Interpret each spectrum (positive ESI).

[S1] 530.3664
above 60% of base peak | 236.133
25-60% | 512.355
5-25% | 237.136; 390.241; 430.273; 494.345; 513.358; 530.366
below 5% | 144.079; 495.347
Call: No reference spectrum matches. No formula scored well. Mass differences fit H2O to 512.355, 2 H2O to 494.345. It comes off at 4.0 min.

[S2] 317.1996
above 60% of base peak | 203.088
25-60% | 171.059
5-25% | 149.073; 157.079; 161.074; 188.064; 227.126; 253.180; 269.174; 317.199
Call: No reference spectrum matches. No formula scored well. It comes off at 4.0 min.

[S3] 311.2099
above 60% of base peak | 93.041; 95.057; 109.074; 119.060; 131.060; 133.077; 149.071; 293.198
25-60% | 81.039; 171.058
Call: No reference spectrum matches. No formula scored well. Mass differences fit H2O to 293.198. By mass alone: 131.060 C8H7N2+, 119.060 C7H7N2+. It comes off at 4.0 min.

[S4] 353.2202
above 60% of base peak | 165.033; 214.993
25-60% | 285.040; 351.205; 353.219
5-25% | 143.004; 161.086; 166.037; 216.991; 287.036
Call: Best ion formula, uncertain: C20H30N2NaO2+. A better scan would help confirm this. It comes off at 4.0 min.

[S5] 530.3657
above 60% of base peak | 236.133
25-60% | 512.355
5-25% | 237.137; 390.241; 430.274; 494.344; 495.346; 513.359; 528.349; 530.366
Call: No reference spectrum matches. No formula scored well. Mass differences fit H2O to 512.355, 2 H2O to 494.344. It comes off at 4.0 min.

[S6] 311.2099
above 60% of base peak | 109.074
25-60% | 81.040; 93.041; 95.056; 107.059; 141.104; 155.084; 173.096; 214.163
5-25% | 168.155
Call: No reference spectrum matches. No formula scored well. It comes off at 4.0 min.

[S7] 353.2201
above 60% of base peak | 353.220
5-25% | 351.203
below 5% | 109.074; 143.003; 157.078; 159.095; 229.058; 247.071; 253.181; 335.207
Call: Best ion formula, uncertain: C20H30N2NaO2+. A better scan would help confirm this. It comes off at 4.0 min.

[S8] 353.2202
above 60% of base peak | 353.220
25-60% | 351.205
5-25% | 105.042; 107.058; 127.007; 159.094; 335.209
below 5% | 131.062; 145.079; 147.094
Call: Best ion formula, uncertain: C20H30N2NaO2+. A better scan would help confirm this. It comes off at 4.1 min.

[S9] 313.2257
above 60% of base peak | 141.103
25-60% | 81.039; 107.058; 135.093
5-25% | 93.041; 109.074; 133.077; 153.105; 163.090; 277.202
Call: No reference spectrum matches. No formula scored well. By mass alone: 133.077 C8H9N2+. It comes off at 4.1 min.

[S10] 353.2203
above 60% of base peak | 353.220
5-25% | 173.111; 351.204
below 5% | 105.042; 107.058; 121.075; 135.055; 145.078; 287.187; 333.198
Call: Best ion formula, uncertain: C20H30N2NaO2+. A better scan would help confirm this. It comes off at 4.1 min.

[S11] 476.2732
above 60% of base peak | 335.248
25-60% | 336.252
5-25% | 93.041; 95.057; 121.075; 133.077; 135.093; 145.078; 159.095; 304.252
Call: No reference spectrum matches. No formula scored well. It comes off at 4.1 min.

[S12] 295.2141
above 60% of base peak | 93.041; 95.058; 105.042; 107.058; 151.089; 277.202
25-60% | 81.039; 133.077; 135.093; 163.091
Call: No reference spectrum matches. No formula scored well. Mass differences fit H2O to 277.202. It comes off at 4.2 min.

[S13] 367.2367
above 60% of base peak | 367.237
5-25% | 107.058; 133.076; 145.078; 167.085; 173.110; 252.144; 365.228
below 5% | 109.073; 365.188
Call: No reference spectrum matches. No formula scored well. By mass alone: 133.076 C8H9N2+. It comes off at 4.2 min.

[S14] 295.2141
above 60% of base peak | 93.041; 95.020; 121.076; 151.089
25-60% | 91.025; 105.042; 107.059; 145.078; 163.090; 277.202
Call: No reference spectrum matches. No formula scored well. Mass differences fit H2O to 277.202. By mass alone: 121.076 C7H9N2+. It comes off at 4.2 min.

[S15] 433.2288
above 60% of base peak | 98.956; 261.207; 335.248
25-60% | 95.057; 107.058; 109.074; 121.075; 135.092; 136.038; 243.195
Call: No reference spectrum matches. No formula scored well. It comes off at 4.3 min.

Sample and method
Sample origin: Tricholoma portentosum
Instrument: impact HD
Sample: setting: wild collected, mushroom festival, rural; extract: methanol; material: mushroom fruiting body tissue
Study: Mount Pisgah Mushrooms 2019 Samples
